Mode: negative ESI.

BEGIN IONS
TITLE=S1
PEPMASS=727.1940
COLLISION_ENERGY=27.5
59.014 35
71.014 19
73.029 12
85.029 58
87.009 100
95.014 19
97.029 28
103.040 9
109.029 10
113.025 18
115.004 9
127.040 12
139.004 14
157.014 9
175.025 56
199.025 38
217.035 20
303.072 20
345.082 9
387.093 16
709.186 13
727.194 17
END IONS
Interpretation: Ion C28H39O22-, likely [M-H]- of C28H40O22; structure open.
Annotated peaks: 59.014 = C2H3O2- | 71.014 = C3H3O2- | 73.029 = C3H5O2- | 85.029 = C4H5O2- | 87.009 = C3H3O3- | 95.014 = C5H3O2- | 97.029 = C5H5O2- | 103.040 = C4H7O3- | 109.029 = C6H5O2- | 113.025 = C5H5O3- | 115.004 = C4H3O4- | 127.040 = C6H7O3- | 157.014 = C6H5O5- | 175.025 = C6H7O6- | 199.025 = C8H7O6- | 217.035 = C8H9O7- | 709.186 = C28H37O21- (H2O lost) | 727.194 = C28H39O22- precursor

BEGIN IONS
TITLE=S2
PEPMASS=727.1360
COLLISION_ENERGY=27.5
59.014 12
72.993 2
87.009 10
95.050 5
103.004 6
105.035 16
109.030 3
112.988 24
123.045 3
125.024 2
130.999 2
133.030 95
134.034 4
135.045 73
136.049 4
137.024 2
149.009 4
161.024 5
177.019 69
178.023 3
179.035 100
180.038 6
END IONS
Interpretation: Best ion formula, uncertain: C30H31O21-.
Annotated peaks: 59.014 = C2H3O2- | 87.009 = C3H3O3- | 95.050 = C6H7O- | 103.004 = C3H3O4- | 105.035 = C7H5O- | 112.988 = C4HO4- | 133.030 = C8H5O2- | 135.045 = C8H7O2- | 161.024 = C9H5O3- | 177.019 = C9H5O4- | 179.035 = C9H7O4-

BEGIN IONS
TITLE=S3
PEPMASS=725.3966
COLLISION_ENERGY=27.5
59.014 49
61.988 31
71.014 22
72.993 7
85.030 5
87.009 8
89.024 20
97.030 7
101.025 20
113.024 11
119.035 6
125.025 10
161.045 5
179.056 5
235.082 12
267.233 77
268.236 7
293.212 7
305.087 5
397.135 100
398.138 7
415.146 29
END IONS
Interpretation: Best ion formula, uncertain: C34H61O16-.
Annotated peaks: 59.014 = C2H3O2- | 71.014 = C3H3O2- | 72.993 = C2HO3- | 85.030 = C4H5O2- | 87.009 = C3H3O3- | 89.024 = C3H5O3- | 97.030 = C5H5O2- | 101.025 = C4H5O3- | 113.024 = C5H5O3- | 119.035 = C4H7O4- | 125.025 = C6H5O3- | 179.056 = C6H11O6- | 235.082 = C9H15O7- | 267.233 = C17H31O2- | 293.212 = C18H29O3- | 397.135 = C15H25O12- | 415.146 = C15H27O13-

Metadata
Species named by the depositors: Pterocarpus macrocarpus
Instrument: Q Exactive
Title: Reference metabolome of Pterocarpus macrocarpus, several tissues, redundant spectra removed
